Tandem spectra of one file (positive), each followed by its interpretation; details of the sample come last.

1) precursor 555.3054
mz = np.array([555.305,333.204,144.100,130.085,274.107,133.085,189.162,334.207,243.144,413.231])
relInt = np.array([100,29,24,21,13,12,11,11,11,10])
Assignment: Not annotated. Eluted at 7.2 min.

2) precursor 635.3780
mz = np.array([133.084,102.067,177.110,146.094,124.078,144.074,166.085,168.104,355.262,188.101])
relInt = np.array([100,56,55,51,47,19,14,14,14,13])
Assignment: [M+H]+ of C28H58O15; best candidate, uncertain: HO-PEG14-OH, OCCOCCOCCOCCOCCOCCOCCOCCOCCOCCOCCOCCOCCOCCO. A better scan would help confirm this. Confidence 0.67. Eluted at 7.2 min.
Peak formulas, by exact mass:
177.110 = C8H17O4+
133.084 = C6H13O3+
Chance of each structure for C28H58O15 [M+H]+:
HO-PEG14-OH, OCCOCCOCCOCCOCCOCCOCCOCCOCCOCCOCCOCCOCCOCCO, p=67%
none of these, p=33%

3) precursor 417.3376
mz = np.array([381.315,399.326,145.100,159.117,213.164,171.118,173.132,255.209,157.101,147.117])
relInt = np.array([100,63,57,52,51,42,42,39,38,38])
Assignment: Ion formula C27H45O3+; adduct and structure open. Class: Steroids and steroid derivatives. A better scan would help confirm this. Confidence 0.97. Eluted at 7.3 min.
Peak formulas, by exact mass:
399.326 = C27H43O2+ (H2O lost)
381.315 = C27H41O+ (2 H2O lost)
255.209 = C19H27+
213.164 = C16H21+
173.132 = C13H17+
171.118 = C13H15+
159.117 = C12H15+
157.101 = C12H13+
147.117 = C11H15+
145.100 = C11H13+

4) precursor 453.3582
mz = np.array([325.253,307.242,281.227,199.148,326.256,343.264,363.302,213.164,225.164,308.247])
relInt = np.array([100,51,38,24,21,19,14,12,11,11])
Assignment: Best ion formula, uncertain: C27H49O5+. Some main peaks are unassigned, so the spectrum may be mixed. Eluted at 7.3 min.

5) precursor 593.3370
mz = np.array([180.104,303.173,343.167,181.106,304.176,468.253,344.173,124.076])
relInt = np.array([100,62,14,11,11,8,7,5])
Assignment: Ion formula C33H45N4O6+; adduct and structure open. Eluted at 7.4 min.

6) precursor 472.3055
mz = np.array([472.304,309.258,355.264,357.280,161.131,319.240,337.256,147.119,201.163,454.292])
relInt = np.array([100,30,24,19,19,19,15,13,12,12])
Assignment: Best ion formula, uncertain: C26H43NNaO5+. A better scan would help confirm this. Confidence 0.71. Eluted at 7.4 min.
Peak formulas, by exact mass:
472.304 = precursor
454.292 = C26H41NNaO4+ (H2O lost)
357.280 = C24H37O2+
355.264 = C24H35O2+
309.258 = C23H33+
201.163 = C15H21+
Chance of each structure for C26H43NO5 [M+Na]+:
glycodeoxycholic acid, CC(CCC(=O)NCC(=O)O)C1CCC2C3CCC4CC(O)CCC4(C)C3CC(O)C12C, p=18%
Glycohyodeoxycholic acid, CC(CCC(=O)NCC(=O)O)C1CCC2C3CC(O)C4CC(O)CCC4(C)C3CCC12C, p=5%
Glycoursodeoxycholic acid, CC(CCC(=O)NCC(=O)O)C1CCC2C3C(O)CC4CC(O)CCC4(C)C3CCC12C, p=3%
none of these, p=74%

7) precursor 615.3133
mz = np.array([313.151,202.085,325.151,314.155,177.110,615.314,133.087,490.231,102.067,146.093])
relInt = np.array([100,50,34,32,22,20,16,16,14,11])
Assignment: Best ion formula, uncertain: C33H44N4NaO6+. Class: Tetrapyrroles and derivatives. Confidence 0.58. Eluted at 7.5 min.
Peak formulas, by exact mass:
615.314 = precursor
102.067 = C3H8N3O+
Chance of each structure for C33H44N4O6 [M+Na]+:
Urobilinogen, CCC1=C(C)C(Cc2[nH]c(Cc3[nH]c(CC4NC(=O)C(C)=C4CC)c(C)c3CCC(=O)O)c(CCC(=O)O)c2C)NC1=O, p=47%
none of these, p=53%

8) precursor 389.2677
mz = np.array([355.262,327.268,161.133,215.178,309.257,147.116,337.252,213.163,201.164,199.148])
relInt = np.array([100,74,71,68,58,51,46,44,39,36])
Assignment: Ion formula C24H37O4+; adduct and structure open. Class: Steroids and steroid derivatives. Confidence 0.96. Eluted at 7.5 min.
Peak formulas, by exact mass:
327.268 = C23H35O+ (CH2O3 lost)
309.257 = C23H33+ (CH4O4 lost)
215.178 = C16H23+
213.163 = C16H21+
201.164 = C15H21+
199.148 = C15H19+
161.133 = C12H17+
147.116 = C11H15+
Chance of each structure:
3,12-Diketocholanic acid, CC(CCC(=O)O)C1CCC2C3CCC4CC(=O)CCC4(C)C3CC(=O)C12C as [M+H]+, p=6%
3-alpha-7-beta-12-keto, CC(CCC(=O)O)C1CCC2C3C(O)CC4CC(O)CCC4(C)C3CC(=O)C12C as [M+H-H2O]+, p=5%
none of these, p=89%

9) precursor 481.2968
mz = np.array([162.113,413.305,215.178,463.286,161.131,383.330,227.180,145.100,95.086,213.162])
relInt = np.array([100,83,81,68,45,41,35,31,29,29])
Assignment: Ion C27H45O5S+, likely [M+H-2H2O]+ of C27H48O7S; structure open. Class: Steroids and steroid derivatives. A better scan would help confirm this. Confidence 0.85. Eluted at 7.6 min.
Peak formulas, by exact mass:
463.286 = C27H43O4S+ (H2O lost)
383.330 = C27H43O+ (H2O4S lost)
215.178 = C16H23+
213.162 = C16H21+
161.131 = C12H17+
145.100 = C11H13+
95.086 = C7H11+

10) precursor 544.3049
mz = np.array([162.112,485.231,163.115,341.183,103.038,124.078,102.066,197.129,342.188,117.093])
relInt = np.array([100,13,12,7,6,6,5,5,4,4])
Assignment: Losses from the precursor: C3H9N to 485.231. Small ions: 103.038 C4H7O3+. Eluted at 7.6 min.

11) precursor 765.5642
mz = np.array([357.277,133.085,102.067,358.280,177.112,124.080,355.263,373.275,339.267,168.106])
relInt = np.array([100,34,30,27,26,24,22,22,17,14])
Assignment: Best ion formula, uncertain: C48H77O7+. A better scan would help confirm this. Confidence 0.77. Eluted at 7.7 min.
Peak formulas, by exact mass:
373.275 = C24H37O3+
357.277 = C24H37O2+
355.263 = C24H35O2+
339.267 = C24H35O+

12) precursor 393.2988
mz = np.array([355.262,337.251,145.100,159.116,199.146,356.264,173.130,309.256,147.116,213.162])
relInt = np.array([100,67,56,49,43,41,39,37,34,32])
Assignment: Ion formula C24H41O4+; adduct and structure open. Class: Steroids and steroid derivatives. Confidence 1.00. Eluted at 7.8 min.
Peak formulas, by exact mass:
309.256 = C23H33+ (CH8O4 lost)
213.162 = C16H21+
199.146 = C15H19+
173.130 = C13H17+
159.116 = C12H15+
147.116 = C11H15+
145.100 = C11H13+

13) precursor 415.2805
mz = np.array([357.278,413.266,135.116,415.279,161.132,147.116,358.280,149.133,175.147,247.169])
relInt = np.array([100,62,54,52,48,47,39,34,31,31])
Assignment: [M+Na]+ of C24H40O4; probably ChenoDeoxyCholic acid, CC(CCC(=O)O)C1CCC2C3C(O)CC4CC(O)CCC4(C)C3CCC12C or a near isomer. Class: Steroids and steroid derivatives. A better scan would help confirm this. Confidence 0.71. Eluted at 7.8 min.
Peak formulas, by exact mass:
415.279 = precursor
247.169 = C16H23O2+
175.147 = C13H19+
161.132 = C12H17+
149.133 = C11H17+
147.116 = C11H15+
135.116 = C10H15+
Chance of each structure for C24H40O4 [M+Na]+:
CC(CCC(=O)O)C1CCC2C3CCC4CC(O)CCC4(C)C3C(O)CC12C, p=6%
11beta,12beta-Dihydroxy-5beta-cholan-24-oic Acid, CC(CCC(=O)O)C1CCC2C3CCC4CCCCC4(C)C3C(O)C(O)C12C, p=6%
1beta,3alpha-Dihydroxy-5beta-cholan-24-oic Acid, CC(CCC(=O)O)C1CCC2C3CCC4CC(O)CC(O)C4(C)C3CCC12C, p=5%
Deoxycholic acid, CC(CCC(=O)O)C1CCC2C3CCC4CC(O)CCC4(C)C3CC(O)C12C, p=4%
ChenoDeoxyCholic acid, CC(CCC(=O)O)C1CCC2C3C(O)CC4CC(O)CCC4(C)C3CCC12C, p=3%
none of these, p=76%

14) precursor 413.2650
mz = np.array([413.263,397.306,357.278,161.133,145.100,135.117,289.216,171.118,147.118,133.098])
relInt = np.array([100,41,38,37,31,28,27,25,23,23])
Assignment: Best ion formula, uncertain: C24H38NaO4+. Class: Steroids and steroid derivatives. Confidence 0.84. Eluted at 7.9 min.
Peak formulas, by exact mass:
413.263 = precursor
171.118 = C13H15+
161.133 = C12H17+
147.118 = C11H15+
135.117 = C10H15+
Chance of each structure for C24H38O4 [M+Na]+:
Apocholic acid, CC(CCC(=O)O)C1CCC2=C3CCC4CC(O)CCC4(C)C3CC(O)C21C, p=27%
3beta,6beta-Dihydroxychol-4-en-24-oic Acid, CC(CCC(=O)O)C1CCC2C3CC(O)C4=CC(O)CCC4(C)C3CCC12C, p=3%
none of these, p=70%

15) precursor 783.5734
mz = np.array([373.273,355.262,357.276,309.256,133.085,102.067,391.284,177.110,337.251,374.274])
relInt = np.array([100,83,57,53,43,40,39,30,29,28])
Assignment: Ion C48H79O8+, likely [M+H]+ of C48H78O8; structure open. A better scan would help confirm this. Confidence 0.74. Eluted at 7.9 min.
Peak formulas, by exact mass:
391.284 = C24H39O4+
373.273 = C24H37O3+
357.276 = C24H37O2+
355.262 = C24H35O2+
337.251 = C24H33O+
309.256 = C23H33+
Chance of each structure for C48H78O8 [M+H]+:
CC(CCC(=O)O)C1CCC2C3C(O)CC4CC(OC(=O)CCC(C)C5CCC6C7C(O)CC8CC(O)CCC8(C)C7CC(O)C56C)CCC4(C)C3CCC12C, p=27%
CC(CCC(=O)OC1CCC2(C)C(C1)CC(O)C1C2CC(O)C2(C)C(C(C)CCC(=O)O)CCC12)C1CCC2C3CCC4CC(O)CCC4(C)C3CC(O)C12C, p=7%
CC(CCC(=O)OC1CCC2(C)C(C1)CC(O)C1C2CC(O)C2(C)C(C(C)CCC(=O)O)CCC12)C1CCC2C3C(O)CC4CC(O)CCC4(C)C3CCC12C, p=5%
none of these, p=61%

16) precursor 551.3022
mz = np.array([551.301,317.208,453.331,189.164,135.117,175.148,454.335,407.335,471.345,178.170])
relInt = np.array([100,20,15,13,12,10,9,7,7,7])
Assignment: Losses from the precursor: SO3 to 471.345. Eluted at 7.9 min.

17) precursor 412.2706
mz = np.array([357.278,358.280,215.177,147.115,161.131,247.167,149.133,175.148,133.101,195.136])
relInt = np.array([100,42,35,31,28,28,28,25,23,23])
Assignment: Small ions: 149.133 C11H17+, 133.101 C10H13+. Eluted at 8.4 min.

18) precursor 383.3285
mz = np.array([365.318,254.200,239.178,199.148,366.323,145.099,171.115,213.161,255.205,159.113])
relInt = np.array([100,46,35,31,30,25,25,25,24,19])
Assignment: Ion formula C27H43O+; adduct and structure open. Class: Steroids and steroid derivatives. A better scan would help confirm this. Confidence 0.95. Eluted at 8.5 min.
Peak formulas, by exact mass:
365.318 = C27H41+ (H2O lost)
239.178 = C18H23+
213.161 = C16H21+
199.148 = C15H19+
171.115 = C13H15+
145.099 = C11H13+

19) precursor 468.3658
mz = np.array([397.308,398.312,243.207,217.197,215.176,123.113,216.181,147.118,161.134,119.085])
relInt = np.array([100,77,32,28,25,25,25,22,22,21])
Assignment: Best ion formula, uncertain: C27H50NO5+. Class: Steroids and steroid derivatives. Confidence 0.56. Eluted at 8.6 min.
Peak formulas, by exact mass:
397.308 = C27H41O2+ (H9NO3 lost)
243.207 = C18H27+
217.197 = C16H25+
215.176 = C16H23+
119.085 = C9H11+
Chance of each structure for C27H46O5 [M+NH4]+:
trihydroxycholestanoic acid, CC(CCCC(C)C1CCC2C3C(O)CC4CC(O)CCC4(C)C3CC(O)C12C)C(=O)O, p=15%
none of these, p=85%

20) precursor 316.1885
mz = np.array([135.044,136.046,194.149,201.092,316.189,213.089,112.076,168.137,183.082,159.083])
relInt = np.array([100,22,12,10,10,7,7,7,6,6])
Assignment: Best ion formula, uncertain: C19H26NO3+. Confidence 0.72. Eluted at 8.6 min.
Peak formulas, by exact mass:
316.189 = precursor
213.089 = C14H13O2+
201.092 = C13H13O2+
168.137 = C10H18NO+
135.044 = C8H7O2+
112.076 = C6H10NO+

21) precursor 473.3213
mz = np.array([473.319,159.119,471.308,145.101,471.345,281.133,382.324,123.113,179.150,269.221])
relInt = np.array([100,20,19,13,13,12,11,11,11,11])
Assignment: Best ion formula, uncertain: C27H46NaO5+. This ion alone may not settle the call. Eluted at 8.6 min.

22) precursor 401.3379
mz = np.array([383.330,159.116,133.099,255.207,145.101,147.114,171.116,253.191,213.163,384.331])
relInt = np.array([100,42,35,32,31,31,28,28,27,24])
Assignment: [M+H-2H2O]+ of C27H48O4; a weak lead is 5beta-cholestane-3alpha,7alpha,12alpha,26-tetrol, CC(CO)CCCC(C)C1CCC2C3C(O)CC4CC(O)CCC4(C)C3CC(O)C12C or something close to it. Class: Steroids and steroid derivatives. Confidence 0.60. Eluted at 8.7 min.
Peak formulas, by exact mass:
383.330 = C27H43O+ (H2O lost)
255.207 = C19H27+
213.163 = C16H21+
171.116 = C13H15+
159.116 = C12H15+
145.101 = C11H13+
Chance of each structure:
5beta-cholestane-3alpha,7alpha,12alpha,26-tetrol, CC(CO)CCCC(C)C1CCC2C3C(O)CC4CC(O)CCC4(C)C3CC(O)C12C as [M+H-2H2O]+, p=26%
16alpha,27-dihydroxycholesterol, CC(CO)CCCC(C)C1C(O)CC2C3CC=C4CC(O)CCC4(C)C3CCC21C as [M+H-H2O]+, p=5%
CC(CO)CCCC(C)C1CC(O)C2=C3CCC4CC(O)CCC4(C)C3CCC21C as [M+H-H2O]+, p=5%
cholest-5-ene-3beta,7alpha,26-triol, CC(CO)CCCC(C)C1CCC2C3C(O)C=C4CC(O)CCC4(C)C3CCC12C as [M+H-H2O]+, p=3%
25-epoxycholesterol, CC(CCC1OC1(C)C)C1CCC2C3CC=C4CC(O)CCC4(C)C3CCC12C as [M+H]+, p=3%
none of these, p=58%

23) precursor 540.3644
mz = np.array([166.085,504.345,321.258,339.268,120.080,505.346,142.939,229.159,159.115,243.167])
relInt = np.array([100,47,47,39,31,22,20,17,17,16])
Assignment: [M+H]+ of C33H49NO5; best candidate, uncertain: Phe-DCA, CC(CCC(=O)NC(Cc1ccccc1)C(=O)O)C1CCC2C3CCC4CC(O)CCC4(C)C3CC(O)C12C. Class: Steroids and steroid derivatives. Confidence 0.63. Eluted at 8.8 min.
Peak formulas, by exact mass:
504.345 = C33H46NO3+ (2 H2O lost)
339.268 = C24H35O+
321.258 = C24H33+
229.159 = C16H21O+
166.085 = C9H12NO2+
159.115 = C12H15+
120.080 = C8H10N+
Chance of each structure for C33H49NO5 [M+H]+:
Phe-DCA, CC(CCC(=O)NC(Cc1ccccc1)C(=O)O)C1CCC2C3CCC4CC(O)CCC4(C)C3CC(O)C12C, p=63%
Phenylalanine conjugated chenodeoxycholic acid, CC(CCC(=O)NC(Cc1ccccc1)C(=O)O)C1CCC2C3C(O)CC4CC(O)CCC4(C)C3CCC12C, p=4%
none of these, p=33%

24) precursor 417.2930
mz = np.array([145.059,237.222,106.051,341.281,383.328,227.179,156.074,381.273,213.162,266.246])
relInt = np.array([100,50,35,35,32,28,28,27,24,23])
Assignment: Ion C21H41N2O6+, likely [M+H]+ of C21H40N2O6; structure open. A better scan would help confirm this. Confidence 0.78. Eluted at 8.8 min.
Peak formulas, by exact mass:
381.273 = C21H37N2O4+ (2 H2O lost)
341.281 = C19H37N2O3+ (C2H4O3 lost)
266.246 = C17H32NO+
237.222 = C16H29O+
227.179 = C17H23+
213.162 = C16H21+
145.059 = C5H9N2O3+
Chance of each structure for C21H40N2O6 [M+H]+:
CCCCCCCCCCCCCC(O)CC(=O)NCC(=O)NC(CO)C(=O)O (in silico), p=12%
CC(C)CCCCCCCCCCC(O)CC(=O)NCC(=O)NC(CO)C(=O)O (in silico), p=5%
none of these, p=83%

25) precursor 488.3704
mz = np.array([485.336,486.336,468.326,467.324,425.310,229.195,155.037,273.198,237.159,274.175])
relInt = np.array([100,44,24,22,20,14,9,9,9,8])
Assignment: Best ion formula, uncertain: C30H50NO4+. A better scan would help confirm this. Some main peaks are unassigned, so the spectrum may be mixed. Eluted at 8.9 min.

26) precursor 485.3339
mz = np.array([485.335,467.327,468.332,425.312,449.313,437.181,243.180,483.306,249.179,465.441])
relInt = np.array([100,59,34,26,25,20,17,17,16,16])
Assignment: Best ion formula, uncertain: C29H45N2O4+. A better scan would help confirm this. Confidence 0.75. Eluted at 9.0 min.
Peak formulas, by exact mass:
485.335 = precursor
467.327 = C29H43N2O3+ (H2O lost)
449.313 = C29H41N2O2+ (2 H2O lost)
425.312 = C27H41N2O2+ (C2H4O2 lost)
249.179 = C11H25N2O4+

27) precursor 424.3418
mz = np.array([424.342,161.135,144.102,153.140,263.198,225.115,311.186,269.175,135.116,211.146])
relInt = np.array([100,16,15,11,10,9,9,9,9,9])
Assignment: Best ion formula, uncertain: C25H46NO4+. A better scan would help confirm this. Eluted at 9.2 min.

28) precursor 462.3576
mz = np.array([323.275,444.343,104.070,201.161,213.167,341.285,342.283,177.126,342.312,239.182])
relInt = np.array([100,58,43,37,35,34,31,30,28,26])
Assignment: Best ion formula, uncertain: C28H48NO4+. Class: Steroids and steroid derivatives. Confidence 0.80. Eluted at 9.2 min.
Peak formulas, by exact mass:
444.343 = C28H46NO3+ (H2O lost)
341.285 = C24H37O+
201.161 = C15H21+
177.126 = C12H17O+
104.070 = C4H10NO2+

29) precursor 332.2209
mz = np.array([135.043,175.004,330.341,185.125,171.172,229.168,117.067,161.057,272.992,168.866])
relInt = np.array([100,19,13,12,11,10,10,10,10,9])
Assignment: Best ion formula, uncertain: C20H30NO3+. Confidence 0.75. Eluted at 9.3 min.
Peak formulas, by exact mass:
171.172 = C11H23O+
135.043 = C8H7O2+

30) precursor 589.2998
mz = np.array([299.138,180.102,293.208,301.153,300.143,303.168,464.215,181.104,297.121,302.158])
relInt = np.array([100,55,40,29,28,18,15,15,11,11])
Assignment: [M+H]+ of C33H40N4O6; a weak lead is C=CC1=C(C)C(Cc2[nH]c(Cc3[nH]c(C=C4NC(=O)C(C)=C4CC)c(C)c3CCC(=O)O)c(CCC(=O)O)c2C)NC1=O or something close to it. Class: Tetrapyrroles and derivatives. Confidence 0.50. Eluted at 9.5 min.
Peak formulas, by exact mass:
301.153 = C17H21N2O3+
299.138 = C17H19N2O3+
180.102 = C10H14NO2+

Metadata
Listed for the study as a whole: Homo sapiens, Rattus norvegicus
Instrument: maXis
Preparation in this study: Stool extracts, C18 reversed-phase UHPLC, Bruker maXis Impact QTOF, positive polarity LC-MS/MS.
Material: stool
Method: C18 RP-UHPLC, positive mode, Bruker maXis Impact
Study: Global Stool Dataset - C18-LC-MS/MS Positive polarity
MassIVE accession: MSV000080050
